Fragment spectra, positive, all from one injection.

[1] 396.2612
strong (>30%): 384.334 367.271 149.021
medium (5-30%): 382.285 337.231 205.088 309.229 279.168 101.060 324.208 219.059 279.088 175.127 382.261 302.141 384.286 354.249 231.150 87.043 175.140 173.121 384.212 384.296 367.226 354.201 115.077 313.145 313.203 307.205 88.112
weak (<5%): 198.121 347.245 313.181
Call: By mass alone: 101.060 C5H9O2+, 88.112 C5H14N+. No formula scored well. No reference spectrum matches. RT 0.2 min.

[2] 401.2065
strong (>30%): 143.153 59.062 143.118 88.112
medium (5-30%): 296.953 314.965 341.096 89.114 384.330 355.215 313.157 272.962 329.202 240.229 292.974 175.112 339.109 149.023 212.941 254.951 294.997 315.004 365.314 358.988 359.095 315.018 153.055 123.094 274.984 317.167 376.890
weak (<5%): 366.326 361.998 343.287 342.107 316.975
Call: By mass alone: 153.055 C8H9O3+, 143.153 C8H19N2+, 88.112 C5H14N+. No formula scored well. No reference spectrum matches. RT 0.3 min.

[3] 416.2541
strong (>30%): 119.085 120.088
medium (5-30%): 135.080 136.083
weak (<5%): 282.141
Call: By mass alone: 119.085 C9H11+. Ranked ion formulas (unconfirmed): C23H34N3O4+ (score 0.15, explains 91%). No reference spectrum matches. RT 0.7 min.

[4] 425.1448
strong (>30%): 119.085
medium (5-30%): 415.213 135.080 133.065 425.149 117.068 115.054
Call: By mass alone: 119.085 C9H11+, 115.054 C9H7+. No formula scored well. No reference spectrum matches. RT 0.8 min.

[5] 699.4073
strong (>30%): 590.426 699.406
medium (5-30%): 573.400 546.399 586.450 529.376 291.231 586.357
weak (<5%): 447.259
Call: Best ion formula, uncertain: C35H64KO11+. Another ion of the same compound would help confirm this. RT 1.3 min.

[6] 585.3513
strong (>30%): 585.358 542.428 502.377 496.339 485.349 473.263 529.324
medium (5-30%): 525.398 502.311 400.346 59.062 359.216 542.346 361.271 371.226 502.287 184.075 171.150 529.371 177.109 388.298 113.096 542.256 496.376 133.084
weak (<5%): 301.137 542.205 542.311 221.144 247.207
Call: Losses from the precursor: HNCO to 542.346. By mass alone: 171.150 C9H19N2O+. No formula scored well. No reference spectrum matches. RT 1.4 min.

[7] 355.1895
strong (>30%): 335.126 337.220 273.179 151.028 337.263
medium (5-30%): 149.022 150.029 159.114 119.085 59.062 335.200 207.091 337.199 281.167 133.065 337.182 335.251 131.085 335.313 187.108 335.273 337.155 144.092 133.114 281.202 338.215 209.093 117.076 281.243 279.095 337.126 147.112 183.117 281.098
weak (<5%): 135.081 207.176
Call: By mass alone: 147.112 C6H15N2O2+, 131.085 C10H11+, 119.085 C9H11+. No formula scored well. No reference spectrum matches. RT 1.5 min.

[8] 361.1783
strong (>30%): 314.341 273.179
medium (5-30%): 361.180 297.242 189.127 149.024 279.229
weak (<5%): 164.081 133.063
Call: Best ion formula, uncertain: C22H26NaO3+. Another ion of the same compound would help confirm this. Some main peaks are unassigned, so the spectrum may be mixed. RT 1.5 min.

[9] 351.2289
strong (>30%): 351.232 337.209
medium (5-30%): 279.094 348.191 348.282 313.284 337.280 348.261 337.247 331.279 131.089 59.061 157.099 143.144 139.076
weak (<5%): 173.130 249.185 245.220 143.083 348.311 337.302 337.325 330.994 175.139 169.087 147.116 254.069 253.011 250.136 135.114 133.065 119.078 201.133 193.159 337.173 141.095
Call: Best ion formula, uncertain: C22H32NaO2+. Another ion of the same compound would help confirm this. RT 1.6 min.

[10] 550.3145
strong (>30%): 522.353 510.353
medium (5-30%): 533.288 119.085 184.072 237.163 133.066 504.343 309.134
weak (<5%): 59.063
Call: Losses from the precursor: NH3 to 533.288. By mass alone: 119.085 C9H11+. No formula scored well. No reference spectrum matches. RT 1.7 min.

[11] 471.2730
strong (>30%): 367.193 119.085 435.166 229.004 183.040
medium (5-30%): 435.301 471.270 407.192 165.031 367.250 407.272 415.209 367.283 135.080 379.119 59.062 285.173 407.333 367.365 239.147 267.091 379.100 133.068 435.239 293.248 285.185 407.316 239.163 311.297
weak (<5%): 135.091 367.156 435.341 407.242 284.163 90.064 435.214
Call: Losses from the precursor: C4H8 to 415.209. By mass alone: 119.085 C9H11+. No formula scored well. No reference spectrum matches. RT 1.7 min.

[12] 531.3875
strong (>30%): 531.388 [C27H56NaO8+ (precursor)]
medium (5-30%): 119.086 [C9H11+] 526.428
weak (<5%): 327.202 [C14H31O8+] 133.065 [C9H9O+] 397.202 411.181 263.128 307.118 509.406 529.697 235.148
Call: Ion C27H56NaO8+, likely [M+Na]+ of C27H56O8; structure open. Class: Organooxygen compounds. Another ion of the same compound would help confirm this. Estimated probability 0.86. RT 2.0 min.

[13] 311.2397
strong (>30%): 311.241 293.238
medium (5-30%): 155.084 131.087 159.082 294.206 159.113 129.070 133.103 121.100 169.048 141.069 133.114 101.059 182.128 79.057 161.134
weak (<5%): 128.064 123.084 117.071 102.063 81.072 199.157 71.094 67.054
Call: By mass alone: 117.071 C9H9+. No formula scored well. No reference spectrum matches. RT 2.0 min.

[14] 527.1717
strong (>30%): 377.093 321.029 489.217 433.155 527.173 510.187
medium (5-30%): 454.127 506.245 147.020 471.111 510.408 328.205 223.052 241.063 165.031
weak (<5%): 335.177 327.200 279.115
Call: Best ion formula, uncertain: C23H38KO7P2+. Another ion of the same compound would help confirm this. RT 2.1 min.

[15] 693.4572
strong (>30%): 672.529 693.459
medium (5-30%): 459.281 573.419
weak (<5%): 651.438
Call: Best ion formula, uncertain: C34H70KO11+. Another ion of the same compound would help confirm this. Some main peaks are unassigned, so the spectrum may be mixed. RT 2.2 min.

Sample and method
Sample origin: Mus musculus
Time: 1 year old
Material: retinal tissue
Sex: male
Method: QTOF positive mode
Project: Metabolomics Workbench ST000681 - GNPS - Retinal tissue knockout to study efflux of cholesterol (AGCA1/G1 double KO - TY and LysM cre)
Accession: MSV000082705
